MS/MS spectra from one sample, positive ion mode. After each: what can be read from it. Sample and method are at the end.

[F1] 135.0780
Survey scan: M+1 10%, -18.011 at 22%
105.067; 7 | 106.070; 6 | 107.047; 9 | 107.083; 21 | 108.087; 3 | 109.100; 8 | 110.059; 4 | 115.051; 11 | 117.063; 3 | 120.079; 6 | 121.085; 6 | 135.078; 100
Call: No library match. Formula: undetermined. Precursor loses CO to 107.083, C2H4 to 107.047, CH2O to 105.067. RT = 370 s Collision energy 8.

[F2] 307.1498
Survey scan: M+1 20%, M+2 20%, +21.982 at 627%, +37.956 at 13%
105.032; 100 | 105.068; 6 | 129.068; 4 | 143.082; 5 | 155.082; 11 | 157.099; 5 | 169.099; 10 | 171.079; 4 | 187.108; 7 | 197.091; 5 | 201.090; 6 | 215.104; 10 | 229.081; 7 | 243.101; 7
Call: Ion formula probably C15H24NaO5+. Confidence 0.80. RT = 371 s Collision energy 22.
Assigned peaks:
105.032 = C7H5O+
105.068 = C8H9+
129.068 = C10H9+ (C5H15NaO5 lost)
171.079 = C12H11O+ (C3H13NaO4 lost)
187.108 = C11H16NaO+ (C4H8O4 lost)
201.090 = C13H13O2+ (C2H11NaO3 lost)
215.104 = C14H15O2+ (CH9NaO3 lost)

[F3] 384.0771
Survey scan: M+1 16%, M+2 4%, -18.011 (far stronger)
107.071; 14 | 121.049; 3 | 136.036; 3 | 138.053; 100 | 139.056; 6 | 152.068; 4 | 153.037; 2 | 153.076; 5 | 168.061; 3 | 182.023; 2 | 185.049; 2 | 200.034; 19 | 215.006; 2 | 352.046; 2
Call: Ion formula probably C14H18N5O4S2+. This spectrum alone may not be enough to confirm it. Confidence 0.67. RT = 373 s Collision energy 28.
Assigned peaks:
138.053 = C5H6N4O+•
153.076 = C6H9N4O+
200.034 = C6H8N4O2S+•

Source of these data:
Organism: Homo sapiens
Mass spectrometer: Agilent 6550 QTOF
Clinical group: unexplained infertility
Material: follicular fluid
Method: RPLC positive mode
Sample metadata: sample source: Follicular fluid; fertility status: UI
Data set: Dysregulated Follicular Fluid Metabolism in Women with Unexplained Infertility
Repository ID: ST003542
